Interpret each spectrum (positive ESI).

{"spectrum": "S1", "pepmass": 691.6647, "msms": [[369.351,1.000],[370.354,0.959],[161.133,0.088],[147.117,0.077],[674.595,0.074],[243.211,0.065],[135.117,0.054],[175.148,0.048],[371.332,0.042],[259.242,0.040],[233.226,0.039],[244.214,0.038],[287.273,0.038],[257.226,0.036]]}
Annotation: Small ions: 161.133 C12H17+, 147.117 C11H15+, 135.117 C10H15+. No confident formula. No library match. Retention time: 639 s.

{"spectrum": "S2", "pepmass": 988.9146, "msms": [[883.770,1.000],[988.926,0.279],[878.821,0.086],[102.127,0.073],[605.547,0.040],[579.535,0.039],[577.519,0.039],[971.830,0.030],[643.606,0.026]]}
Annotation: Tentative composition C63H120NO6+. The selected precursor is its M+2 isotope peak. Retention time: 655 s.

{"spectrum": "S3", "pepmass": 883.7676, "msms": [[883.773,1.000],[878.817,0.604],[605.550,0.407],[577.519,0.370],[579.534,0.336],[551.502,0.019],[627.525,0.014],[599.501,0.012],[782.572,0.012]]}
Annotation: The ion is C55H104NaO6+. Class: Glycerolipids. Another ion of the same compound would help confirm this. (p = 0.97). Retention time: 655 s.

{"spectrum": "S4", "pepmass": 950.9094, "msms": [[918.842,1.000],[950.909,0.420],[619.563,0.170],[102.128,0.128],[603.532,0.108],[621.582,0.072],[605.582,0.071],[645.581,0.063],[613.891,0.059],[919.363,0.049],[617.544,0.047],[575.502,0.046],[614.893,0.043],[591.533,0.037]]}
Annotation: Tentative composition C60H120NO6+. Some main peaks are unassigned, so the spectrum may be mixed. Retention time: 661 s.

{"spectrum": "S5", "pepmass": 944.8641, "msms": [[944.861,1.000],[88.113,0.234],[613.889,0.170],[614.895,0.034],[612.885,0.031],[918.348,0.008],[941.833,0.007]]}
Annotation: Tentative composition C60H114NO6+. This scan alone may not settle the call. Retention time: 627 s.

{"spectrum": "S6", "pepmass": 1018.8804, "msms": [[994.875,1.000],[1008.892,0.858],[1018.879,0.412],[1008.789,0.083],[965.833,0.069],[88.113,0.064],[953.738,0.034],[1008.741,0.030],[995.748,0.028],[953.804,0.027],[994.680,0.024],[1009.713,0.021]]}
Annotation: Tentative composition C66H116NO6+. Retention time: 625 s.

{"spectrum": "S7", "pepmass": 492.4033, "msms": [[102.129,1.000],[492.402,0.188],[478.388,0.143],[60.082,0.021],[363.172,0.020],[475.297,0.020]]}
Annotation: Tentative composition C30H54NO4+. (p = 0.50). Retention time: 670 s.
Peak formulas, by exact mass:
- 492.402 C30H54NO4+ precursor
- 478.388 C29H52NO4+ (CH2 lost)
- 102.129 C6H16N+

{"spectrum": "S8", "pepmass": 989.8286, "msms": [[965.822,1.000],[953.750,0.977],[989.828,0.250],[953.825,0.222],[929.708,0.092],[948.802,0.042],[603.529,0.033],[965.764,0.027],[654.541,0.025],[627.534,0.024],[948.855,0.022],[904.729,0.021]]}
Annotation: The ion is C63H109N2O6+. Another ion of the same compound would help confirm this. Retention time: 625 s.

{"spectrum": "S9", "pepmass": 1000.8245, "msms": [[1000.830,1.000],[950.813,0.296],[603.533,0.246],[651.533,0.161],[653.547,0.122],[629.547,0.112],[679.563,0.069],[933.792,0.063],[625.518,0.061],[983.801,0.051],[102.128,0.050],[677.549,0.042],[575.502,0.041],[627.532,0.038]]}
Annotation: The ion is C65H110NO6+. Class: Glycerolipids. This scan alone may not settle the call. (p = 0.91). Retention time: 630 s.
Peak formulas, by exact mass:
- 1000.830 C65H110NO6+ precursor
- 983.801 C65H107O6+ (NH3 lost)
- 950.813 C61H108NO6+ (C4H2 lost)
- 933.792 C61H105O6+ (C4H5N lost)
- 679.563 C45H75O4+
- 677.549 C45H73O4+
- 653.547 C43H73O4+
- 651.533 C43H71O4+
- 629.547 C41H73O4+
- 627.532 C41H71O4+
- 625.518 C41H69O4+
- 603.533 C39H71O4+
- 575.502 C37H67O4+

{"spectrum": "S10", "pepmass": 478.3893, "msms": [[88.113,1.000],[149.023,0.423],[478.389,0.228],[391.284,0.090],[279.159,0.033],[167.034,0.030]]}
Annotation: Tentative composition C29H52NO4+. (p = 0.83). Retention time: 659 s.
Peak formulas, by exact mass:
- 478.389 C29H52NO4+ precursor
- 391.284 C24H39O4+ (C5H13N lost)
- 149.023 C8H5O3+
- 88.113 C5H14N+

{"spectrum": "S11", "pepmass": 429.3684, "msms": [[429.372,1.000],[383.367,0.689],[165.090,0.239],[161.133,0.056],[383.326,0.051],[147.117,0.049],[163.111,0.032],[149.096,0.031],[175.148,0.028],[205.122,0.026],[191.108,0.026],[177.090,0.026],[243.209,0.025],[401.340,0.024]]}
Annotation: Small ions: 161.133 C12H17+, 147.117 C11H15+. No confident formula. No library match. Retention time: 669 s.

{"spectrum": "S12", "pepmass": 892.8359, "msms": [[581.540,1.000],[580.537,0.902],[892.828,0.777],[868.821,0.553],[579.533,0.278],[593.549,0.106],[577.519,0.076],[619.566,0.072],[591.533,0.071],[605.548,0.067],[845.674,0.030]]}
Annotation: Tentative composition C56H110NO6+. This scan alone may not settle the call. Retention time: 660 s.

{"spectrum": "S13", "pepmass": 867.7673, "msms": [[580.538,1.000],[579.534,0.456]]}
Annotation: Tentative composition C53H103O8+. Retention time: 662 s.
Peak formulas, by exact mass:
- 579.534 C37H71O4+

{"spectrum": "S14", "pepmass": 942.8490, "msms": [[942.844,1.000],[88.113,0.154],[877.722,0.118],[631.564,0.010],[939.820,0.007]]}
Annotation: Tentative composition C60H112NO6+. Retention time: 620 s.

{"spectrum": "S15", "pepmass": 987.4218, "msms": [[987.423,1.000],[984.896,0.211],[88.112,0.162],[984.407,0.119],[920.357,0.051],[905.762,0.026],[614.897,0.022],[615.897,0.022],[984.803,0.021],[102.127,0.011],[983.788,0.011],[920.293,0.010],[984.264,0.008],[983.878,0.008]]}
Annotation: Small ions: 102.127 C6H16N+, 88.112 C5H14N+. No confident formula. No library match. Retention time: 632 s.

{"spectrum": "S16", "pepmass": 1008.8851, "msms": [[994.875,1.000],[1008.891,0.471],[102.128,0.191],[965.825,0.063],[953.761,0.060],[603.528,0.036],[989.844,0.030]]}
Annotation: Tentative composition C65H116NO6+. The selected precursor is its M+2 isotope peak. (p = 0.83). Retention time: 625 s.

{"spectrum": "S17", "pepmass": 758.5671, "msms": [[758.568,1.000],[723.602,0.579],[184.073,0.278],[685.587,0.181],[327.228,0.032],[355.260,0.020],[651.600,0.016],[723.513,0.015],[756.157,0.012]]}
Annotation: The ion is C42H81NO8P+. Retention time: 656 s.

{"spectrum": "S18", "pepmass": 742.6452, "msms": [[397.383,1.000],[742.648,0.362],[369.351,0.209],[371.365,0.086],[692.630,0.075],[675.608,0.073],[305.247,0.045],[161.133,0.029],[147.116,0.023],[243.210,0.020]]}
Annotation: [M+NH4]+ of C51H80O2; a weak lead is SE 29:1/22:6, CCC=CCC=CCC=CCC=CCC=CCC=CCCC(=O)OC1CCC2(C)C(=CCC3C2CCC2(C)C(C(C)CCC(CC)C(C)C)CCC32)C1 or something close to it. Class: Steroids and steroid derivatives. (p = 0.69). Retention time: 647 s.
Structure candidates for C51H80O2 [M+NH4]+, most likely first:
- SE 29:1/22:6, CCC=CCC=CCC=CCC=CCC=CCC=CCCC(=O)OC1CCC2(C)C(=CCC3C2CCC2(C)C(C(C)CCC(CC)C(C)C)CCC32)C1, p=69%
- not listed, p=31%
Peak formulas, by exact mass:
- 742.648 C51H84NO2+ precursor
- 692.630 C47H82NO2+ (C4H2 lost)
- 675.608 C47H79O2+ (C4H5N lost)
- 397.383 C29H49+
- 371.365 C27H47+
- 369.351 C27H45+
- 305.247 C20H33O2+

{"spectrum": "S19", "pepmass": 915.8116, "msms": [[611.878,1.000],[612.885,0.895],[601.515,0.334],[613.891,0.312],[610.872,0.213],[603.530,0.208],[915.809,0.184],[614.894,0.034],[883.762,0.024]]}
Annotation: The ion is C57H107N2O6+. Another ion of the same compound would help confirm this. Some main peaks are unassigned, so the spectrum may be mixed. Retention time: 629 s.

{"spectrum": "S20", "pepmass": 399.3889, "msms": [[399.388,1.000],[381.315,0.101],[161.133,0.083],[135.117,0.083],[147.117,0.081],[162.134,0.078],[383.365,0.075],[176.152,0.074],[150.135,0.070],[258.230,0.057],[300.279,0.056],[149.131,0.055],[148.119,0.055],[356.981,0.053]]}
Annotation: Small ions: 161.133 C12H17+, 147.117 C11H15+, 135.117 C10H15+. No confident formula. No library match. Retention time: 654 s.

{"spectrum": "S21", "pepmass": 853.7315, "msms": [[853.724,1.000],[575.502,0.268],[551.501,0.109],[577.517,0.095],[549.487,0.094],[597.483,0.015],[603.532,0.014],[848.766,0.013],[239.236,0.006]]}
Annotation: Tentative composition C53H98NaO6+. Class: Glycerolipids. (p = 0.69). Retention time: 626 s.
Peak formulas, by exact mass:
- 853.724 C53H98NaO6+ precursor
- 597.483 C37H66NaO4+

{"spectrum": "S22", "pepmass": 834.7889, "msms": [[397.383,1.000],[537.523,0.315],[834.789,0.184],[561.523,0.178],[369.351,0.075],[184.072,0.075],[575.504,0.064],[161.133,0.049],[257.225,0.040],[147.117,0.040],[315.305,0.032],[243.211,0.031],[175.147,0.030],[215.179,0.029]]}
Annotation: Tentative composition C53H104NO5+. Retention time: 652 s.
Peak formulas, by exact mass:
- 834.789 C53H104NO5+ precursor
- 561.523 C37H69O3+
- 537.523 C35H69O3+
- 397.383 C29H49+
- 369.351 C27H45+
- 257.225 C19H29+
- 161.133 C12H17+
- 147.117 C11H15+

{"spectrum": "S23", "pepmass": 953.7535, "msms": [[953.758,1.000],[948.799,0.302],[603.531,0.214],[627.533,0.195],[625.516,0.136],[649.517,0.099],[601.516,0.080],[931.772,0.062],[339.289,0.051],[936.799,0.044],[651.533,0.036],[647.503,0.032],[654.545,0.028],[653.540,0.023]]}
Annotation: Tentative composition C61H102NaO6+. (p = 0.69). Retention time: 624 s.

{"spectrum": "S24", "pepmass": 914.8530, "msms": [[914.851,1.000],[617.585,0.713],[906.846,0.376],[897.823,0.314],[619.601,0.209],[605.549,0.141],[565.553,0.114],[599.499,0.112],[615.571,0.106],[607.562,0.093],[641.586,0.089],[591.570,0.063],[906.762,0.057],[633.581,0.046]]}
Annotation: Tentative composition C59H112NO5+. Retention time: 670 s.
Peak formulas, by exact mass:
- 914.851 C59H112NO5+ precursor
- 897.823 C59H109O5+ (NH3 lost)
- 641.586 C43H77O3+
- 633.581 C41H77O4+
- 619.601 C41H79O3+
- 617.585 C41H77O3+
- 615.571 C41H75O3+
- 607.562 C39H75O4+
- 605.549 C39H73O4+
- 591.570 C39H75O3+
- 565.553 C37H73O3+

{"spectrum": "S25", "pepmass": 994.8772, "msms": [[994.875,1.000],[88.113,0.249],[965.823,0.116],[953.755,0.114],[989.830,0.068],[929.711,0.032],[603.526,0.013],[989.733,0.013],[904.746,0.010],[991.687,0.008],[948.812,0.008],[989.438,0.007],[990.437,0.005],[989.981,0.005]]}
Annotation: Tentative composition C64H116NO6+. Retention time: 625 s.

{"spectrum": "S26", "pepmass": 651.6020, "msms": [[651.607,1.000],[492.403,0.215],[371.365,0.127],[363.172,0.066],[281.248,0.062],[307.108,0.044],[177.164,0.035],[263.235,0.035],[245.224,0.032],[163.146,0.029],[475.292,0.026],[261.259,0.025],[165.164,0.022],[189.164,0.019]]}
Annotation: Small ions: 165.164 C12H21+. No confident formula. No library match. Retention time: 656 s.

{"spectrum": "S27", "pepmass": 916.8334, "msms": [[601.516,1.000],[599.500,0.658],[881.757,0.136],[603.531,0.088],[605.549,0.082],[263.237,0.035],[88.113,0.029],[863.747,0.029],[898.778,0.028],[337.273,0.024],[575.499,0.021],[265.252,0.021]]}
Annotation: Tentative composition C58H110NO6+. Retention time: 617 s.
Peak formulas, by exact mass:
- 605.549 C39H73O4+
- 603.531 C39H71O4+
- 601.516 C39H69O4+

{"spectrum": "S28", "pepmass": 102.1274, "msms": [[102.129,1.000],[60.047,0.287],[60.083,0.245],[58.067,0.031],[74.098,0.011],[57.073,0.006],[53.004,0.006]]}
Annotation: Tentative composition C6H16N+. Possibly formed in the source. Retention time: 666 s.

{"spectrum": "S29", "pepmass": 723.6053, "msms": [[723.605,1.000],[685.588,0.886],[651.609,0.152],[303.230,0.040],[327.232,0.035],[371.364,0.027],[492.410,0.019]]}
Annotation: Tentative composition C49H80NaO2+. This scan alone may not settle the call. (p = 0.65). Retention time: 656 s.

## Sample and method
Organism or sample type: Mus musculus
Material: plasma
Treatment: maternal Mediterranean diet plus BPA
Time: 10 months
Data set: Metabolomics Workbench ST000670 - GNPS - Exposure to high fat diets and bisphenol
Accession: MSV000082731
